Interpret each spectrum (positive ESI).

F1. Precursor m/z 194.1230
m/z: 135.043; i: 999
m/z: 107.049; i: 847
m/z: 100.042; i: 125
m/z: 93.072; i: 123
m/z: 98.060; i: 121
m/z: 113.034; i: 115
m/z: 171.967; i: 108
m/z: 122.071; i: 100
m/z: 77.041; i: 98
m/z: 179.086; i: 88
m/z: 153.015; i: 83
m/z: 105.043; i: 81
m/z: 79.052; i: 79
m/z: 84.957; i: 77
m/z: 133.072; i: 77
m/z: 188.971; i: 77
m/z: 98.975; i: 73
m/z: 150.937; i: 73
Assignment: Not annotated. RT 218 s.

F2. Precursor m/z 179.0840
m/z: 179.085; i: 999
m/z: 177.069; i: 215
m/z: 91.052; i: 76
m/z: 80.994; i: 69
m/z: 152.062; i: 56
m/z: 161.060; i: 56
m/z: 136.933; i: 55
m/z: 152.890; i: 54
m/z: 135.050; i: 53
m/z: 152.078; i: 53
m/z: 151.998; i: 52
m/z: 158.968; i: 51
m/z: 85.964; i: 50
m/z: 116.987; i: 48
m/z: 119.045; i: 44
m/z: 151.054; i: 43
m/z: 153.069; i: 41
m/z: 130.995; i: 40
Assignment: Precursor loses C2H4 to 151.054. RT 227 s.

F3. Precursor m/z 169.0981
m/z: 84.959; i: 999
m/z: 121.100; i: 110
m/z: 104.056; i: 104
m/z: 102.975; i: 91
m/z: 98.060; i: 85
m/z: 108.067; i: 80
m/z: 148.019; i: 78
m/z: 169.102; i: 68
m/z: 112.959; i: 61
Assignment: Ion formula probably C8H13N2O2+. A better scan would help confirm this. Much of the strong signal is not assigned to this ion. RT 306 s.

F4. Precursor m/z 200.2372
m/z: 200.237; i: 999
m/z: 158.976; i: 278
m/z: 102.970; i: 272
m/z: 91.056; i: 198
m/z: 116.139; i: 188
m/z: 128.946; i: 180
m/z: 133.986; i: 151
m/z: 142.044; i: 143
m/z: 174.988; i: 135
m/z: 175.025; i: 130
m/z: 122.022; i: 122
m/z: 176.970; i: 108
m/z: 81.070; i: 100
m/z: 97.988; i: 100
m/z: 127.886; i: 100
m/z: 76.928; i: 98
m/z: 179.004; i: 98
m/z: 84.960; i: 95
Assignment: Ion formula probably C13H30N+. Much of the strong signal is not assigned to this ion. RT 230 s.

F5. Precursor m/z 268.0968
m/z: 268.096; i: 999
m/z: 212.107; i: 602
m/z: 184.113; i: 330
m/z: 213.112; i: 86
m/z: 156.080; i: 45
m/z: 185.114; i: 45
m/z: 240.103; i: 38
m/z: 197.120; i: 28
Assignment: The ion is C16H14NO3+. Likely class: Coumarins and derivatives. A better scan would help confirm this. RT 289 s.
Chance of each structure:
Coumarin 343, O=C(O)c1cc2cc3c4c(c2oc1=O)CCCN4CCC3 as [M+H-H2O]+ 30%
Cc1cc2oc(=O)ccc2c2c3c([nH]c12)C(=O)CCC3 as [M+H]+ 4%
8,9,10,11-tetrahydro-7H-pyrano[3,2-a]acridine-3,12-dione, O=c1ccc2c(ccc3[nH]c4c(c(=O)c32)CCCC4)o1 as [M+H]+ 3%
not listed 63%
Fragment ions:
184.113 = C13H14N+ (loss of C3O3)
212.107 = C14H14NO+ (loss of C2O2)
240.103 = C15H14NO2+ (loss of CO)
268.096 = C16H14NO3+ (precursor)

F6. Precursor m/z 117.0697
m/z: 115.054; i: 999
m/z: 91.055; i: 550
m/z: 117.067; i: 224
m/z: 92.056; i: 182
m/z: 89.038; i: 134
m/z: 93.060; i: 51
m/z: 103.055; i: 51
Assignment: The ion is C9H9+. RT 226 s.

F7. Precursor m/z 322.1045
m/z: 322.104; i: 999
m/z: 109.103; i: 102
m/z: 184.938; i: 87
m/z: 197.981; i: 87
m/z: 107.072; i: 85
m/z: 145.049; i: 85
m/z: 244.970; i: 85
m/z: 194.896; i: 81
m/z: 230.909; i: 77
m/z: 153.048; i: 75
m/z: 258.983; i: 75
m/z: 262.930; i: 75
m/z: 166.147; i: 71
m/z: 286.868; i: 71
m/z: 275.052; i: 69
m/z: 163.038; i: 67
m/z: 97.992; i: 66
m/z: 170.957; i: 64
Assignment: The ion is C17H17NNaO4+. Another ion of the same compound would help confirm this. RT 286 s.

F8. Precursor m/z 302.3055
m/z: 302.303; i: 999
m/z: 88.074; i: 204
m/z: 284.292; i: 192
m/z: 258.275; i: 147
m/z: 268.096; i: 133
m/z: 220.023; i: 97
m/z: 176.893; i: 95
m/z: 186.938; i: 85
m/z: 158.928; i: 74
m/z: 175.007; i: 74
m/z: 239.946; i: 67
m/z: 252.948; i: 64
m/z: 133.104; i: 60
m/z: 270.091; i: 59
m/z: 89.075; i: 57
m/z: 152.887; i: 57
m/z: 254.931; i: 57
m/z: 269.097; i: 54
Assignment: Ion formula probably C18H40NO2+. RT 305 s.

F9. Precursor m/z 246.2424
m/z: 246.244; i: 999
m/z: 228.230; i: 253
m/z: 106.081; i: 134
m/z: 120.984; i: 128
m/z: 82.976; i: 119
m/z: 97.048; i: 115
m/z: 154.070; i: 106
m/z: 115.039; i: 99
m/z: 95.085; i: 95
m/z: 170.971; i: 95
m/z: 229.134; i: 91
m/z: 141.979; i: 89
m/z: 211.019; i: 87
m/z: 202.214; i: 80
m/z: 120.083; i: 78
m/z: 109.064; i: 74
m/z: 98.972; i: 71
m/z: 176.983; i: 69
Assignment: Not annotated. RT 217 s.

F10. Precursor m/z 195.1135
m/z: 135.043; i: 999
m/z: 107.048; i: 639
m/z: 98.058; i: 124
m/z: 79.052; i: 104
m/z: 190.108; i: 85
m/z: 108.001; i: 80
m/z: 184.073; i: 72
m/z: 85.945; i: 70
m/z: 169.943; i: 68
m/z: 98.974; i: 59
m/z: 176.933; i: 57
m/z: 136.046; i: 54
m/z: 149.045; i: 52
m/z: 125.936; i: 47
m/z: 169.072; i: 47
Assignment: The ion is C10H15N2O2+. A better scan would help confirm this. RT 256 s.

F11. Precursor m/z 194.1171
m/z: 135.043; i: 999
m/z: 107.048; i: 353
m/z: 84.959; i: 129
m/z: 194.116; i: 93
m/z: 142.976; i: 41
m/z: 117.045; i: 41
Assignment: The ion is C11H16NO2+. A better scan would help confirm this. RT 254 s.
Chance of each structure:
(4-carboxyphenyl)methyl-trimethylazanium, C[N+](C)(C)Cc1ccc(C(=O)O)cc1 as [M]+ 13%
2-phenyl-2-(trimethylazaniumyl)acetate, C[N+](C)(C)C(C(=O)[O-])c1ccccc1 as [M+H]+ 3%
C[N+](C)(C)CC(=O)c1ccc(O)cc1 as [M]+ (in silico) 3%
not listed 81%
Fragment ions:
135.043 = C8H7O2+ (loss of C3H9N)
194.116 = C11H16NO2+ (precursor)

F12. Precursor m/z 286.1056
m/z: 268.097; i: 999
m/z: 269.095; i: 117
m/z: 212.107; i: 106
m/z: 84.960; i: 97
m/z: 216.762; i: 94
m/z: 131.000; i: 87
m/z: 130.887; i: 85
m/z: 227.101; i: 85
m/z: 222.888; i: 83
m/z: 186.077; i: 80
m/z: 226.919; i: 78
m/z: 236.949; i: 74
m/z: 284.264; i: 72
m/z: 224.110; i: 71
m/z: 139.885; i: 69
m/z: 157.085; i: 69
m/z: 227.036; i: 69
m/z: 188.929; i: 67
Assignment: Tentatively Coumarin 343, O=C(O)c1cc2cc3c4c(c2oc1=O)CCCN4CCC3 (C16H15NO4, [M+H]+). A better scan would help confirm this. RT 283 s.
Chance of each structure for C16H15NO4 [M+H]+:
Coumarin 343, O=C(O)c1cc2cc3c4c(c2oc1=O)CCCN4CCC3 59%
not listed 41%
Fragment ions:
186.077 = C8H12NO4+
212.107 = C14H14NO+ (loss of C2H2O3)
268.097 = C16H14NO3+ (loss of H2O)

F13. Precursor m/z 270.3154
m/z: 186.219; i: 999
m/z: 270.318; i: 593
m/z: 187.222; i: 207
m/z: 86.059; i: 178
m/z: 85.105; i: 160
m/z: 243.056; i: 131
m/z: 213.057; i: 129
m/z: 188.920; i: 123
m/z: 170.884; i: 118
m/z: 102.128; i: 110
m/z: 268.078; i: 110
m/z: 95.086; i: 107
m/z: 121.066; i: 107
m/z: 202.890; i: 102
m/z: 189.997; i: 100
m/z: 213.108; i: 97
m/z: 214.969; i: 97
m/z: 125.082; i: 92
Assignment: Fragments with one fitting formula: 102.128 C6H16N+. RT 312 s.

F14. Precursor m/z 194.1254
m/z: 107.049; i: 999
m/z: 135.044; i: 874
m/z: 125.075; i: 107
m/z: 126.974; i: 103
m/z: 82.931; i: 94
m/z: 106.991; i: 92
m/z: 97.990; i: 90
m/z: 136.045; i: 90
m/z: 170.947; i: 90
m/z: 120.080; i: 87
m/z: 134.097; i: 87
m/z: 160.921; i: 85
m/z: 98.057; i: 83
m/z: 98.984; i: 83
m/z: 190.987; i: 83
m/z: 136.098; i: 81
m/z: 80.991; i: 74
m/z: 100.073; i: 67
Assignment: Ion formula probably C12H17O2+. The selected precursor is its M+1 isotope peak. RT 222 s.

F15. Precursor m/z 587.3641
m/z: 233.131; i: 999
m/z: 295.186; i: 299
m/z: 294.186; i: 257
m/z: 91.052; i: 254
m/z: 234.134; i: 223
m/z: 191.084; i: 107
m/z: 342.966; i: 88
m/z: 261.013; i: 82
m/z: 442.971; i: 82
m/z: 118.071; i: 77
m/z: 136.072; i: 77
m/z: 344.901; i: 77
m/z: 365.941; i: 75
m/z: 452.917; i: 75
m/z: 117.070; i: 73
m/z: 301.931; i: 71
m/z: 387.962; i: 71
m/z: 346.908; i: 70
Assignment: [2M+H]+ of C20H23NO, probably Amitriptylinoxide, C[N+](C)([O-])CCC=C1c2ccccc2CCc2ccccc21. Likely class: Dibenzocycloheptenes. Another ion of the same compound would help confirm this. RT 233 s.
Fragment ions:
117.070 = C9H9+
233.131 = C18H17+
294.186 = C20H24NO+

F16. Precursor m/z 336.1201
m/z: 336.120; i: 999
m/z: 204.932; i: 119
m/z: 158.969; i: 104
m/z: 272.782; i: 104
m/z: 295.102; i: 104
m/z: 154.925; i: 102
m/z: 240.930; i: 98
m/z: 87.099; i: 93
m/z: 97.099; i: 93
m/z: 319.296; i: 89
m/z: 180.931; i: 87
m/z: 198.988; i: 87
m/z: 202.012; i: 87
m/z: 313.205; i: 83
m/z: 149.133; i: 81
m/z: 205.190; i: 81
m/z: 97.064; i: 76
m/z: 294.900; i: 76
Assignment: Ion formula probably C18H19NNaO4+. A better scan would help confirm this. RT 316 s.

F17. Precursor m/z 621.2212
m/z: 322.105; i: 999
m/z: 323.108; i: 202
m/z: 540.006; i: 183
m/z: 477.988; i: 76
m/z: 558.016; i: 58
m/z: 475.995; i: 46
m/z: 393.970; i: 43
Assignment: Likely formula C17H17NO4 ([2M+Na]+, ion C34H34N2NaO8+). Another ion of the same compound would help confirm this. RT 289 s.
Fragment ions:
322.105 = C17H17NNaO4+

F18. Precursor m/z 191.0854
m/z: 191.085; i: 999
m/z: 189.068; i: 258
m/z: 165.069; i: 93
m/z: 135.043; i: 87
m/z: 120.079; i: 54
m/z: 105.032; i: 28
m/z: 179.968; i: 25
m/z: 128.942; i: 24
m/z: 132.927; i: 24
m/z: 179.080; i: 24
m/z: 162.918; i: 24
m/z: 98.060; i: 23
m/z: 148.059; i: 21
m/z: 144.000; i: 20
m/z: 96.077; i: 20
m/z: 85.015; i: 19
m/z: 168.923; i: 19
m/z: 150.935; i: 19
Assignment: Unknown. RT 225 s.

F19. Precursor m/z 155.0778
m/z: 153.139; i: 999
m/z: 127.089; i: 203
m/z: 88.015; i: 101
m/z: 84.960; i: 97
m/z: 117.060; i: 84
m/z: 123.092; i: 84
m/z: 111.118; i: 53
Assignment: Unknown. RT 281 s.

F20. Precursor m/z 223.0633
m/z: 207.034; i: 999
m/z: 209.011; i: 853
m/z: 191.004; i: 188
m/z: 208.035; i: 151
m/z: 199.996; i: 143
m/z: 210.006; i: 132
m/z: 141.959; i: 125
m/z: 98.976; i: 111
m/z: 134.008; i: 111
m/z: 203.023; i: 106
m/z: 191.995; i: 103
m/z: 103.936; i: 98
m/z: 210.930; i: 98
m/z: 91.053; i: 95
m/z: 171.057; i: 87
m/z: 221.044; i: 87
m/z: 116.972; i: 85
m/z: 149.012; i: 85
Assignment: Ion formula probably C9H19S3+. A better scan would help confirm this. Much of the strong signal is not assigned to this ion. RT 271 s.

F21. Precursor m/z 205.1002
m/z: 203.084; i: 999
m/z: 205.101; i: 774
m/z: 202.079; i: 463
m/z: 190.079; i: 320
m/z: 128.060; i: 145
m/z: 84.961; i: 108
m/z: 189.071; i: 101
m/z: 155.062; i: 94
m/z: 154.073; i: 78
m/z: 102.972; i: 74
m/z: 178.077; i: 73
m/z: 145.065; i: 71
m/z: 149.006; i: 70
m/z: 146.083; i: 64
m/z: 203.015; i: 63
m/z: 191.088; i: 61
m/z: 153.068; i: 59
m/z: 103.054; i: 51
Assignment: Ion formula probably C16H13+. A better scan would help confirm this. RT 225 s.

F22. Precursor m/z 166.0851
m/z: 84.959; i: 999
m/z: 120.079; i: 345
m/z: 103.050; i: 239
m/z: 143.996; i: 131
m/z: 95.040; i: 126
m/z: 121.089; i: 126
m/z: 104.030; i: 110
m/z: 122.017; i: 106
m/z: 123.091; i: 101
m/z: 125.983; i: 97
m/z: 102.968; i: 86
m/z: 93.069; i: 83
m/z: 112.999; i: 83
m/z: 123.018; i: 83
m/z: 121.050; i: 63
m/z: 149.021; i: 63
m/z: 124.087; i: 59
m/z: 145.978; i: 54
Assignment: Precursor loses CH2O2 to 120.079. Fragments with one fitting formula: 124.087 C6H10N3+. RT 312 s.

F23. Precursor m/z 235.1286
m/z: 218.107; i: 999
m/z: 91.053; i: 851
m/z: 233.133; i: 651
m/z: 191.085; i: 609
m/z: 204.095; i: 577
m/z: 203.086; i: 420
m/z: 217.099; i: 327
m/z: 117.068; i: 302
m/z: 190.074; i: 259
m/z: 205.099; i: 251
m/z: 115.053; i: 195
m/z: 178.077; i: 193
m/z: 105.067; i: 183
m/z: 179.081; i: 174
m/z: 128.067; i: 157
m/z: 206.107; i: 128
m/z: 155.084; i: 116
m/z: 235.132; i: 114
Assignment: Unknown. RT 228 s.

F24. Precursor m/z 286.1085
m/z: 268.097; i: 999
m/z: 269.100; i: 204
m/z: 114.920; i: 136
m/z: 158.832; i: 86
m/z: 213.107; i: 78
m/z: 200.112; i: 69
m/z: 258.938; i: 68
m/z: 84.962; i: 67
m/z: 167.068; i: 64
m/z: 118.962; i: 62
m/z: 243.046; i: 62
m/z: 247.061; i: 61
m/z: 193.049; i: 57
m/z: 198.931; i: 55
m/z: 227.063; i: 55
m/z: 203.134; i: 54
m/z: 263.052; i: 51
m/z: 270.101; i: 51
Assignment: Tentatively Coumarin 343, O=C(O)c1cc2cc3c4c(c2oc1=O)CCCN4CCC3 (C16H15NO4, [M+H]+). RT 284 s.
Chance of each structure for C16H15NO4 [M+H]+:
Coumarin 343, O=C(O)c1cc2cc3c4c(c2oc1=O)CCCN4CCC3 55%
not listed 45%
Fragment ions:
193.049 = C10H9O4+ (loss of C6H7N)
268.097 = C16H14NO3+ (loss of H2O)

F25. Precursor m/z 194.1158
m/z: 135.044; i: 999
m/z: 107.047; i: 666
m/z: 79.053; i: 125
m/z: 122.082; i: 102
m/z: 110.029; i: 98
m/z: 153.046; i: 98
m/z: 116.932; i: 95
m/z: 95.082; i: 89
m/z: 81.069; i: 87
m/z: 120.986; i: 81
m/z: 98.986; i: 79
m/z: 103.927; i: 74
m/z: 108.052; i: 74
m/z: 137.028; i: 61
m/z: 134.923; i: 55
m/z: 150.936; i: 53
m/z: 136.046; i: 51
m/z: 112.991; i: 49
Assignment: Fragments with one fitting formula: 122.082 C4H12NO3+, 81.069 C6H9+. RT 294 s.

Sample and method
MS platform: maXis
Preparation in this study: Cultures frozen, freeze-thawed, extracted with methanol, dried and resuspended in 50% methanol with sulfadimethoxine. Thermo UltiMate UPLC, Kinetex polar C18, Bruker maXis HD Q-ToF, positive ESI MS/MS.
Sample: run type: pooled QC; method: polar C18 reverse phase, positive ESI, maXis Q-ToF
Title: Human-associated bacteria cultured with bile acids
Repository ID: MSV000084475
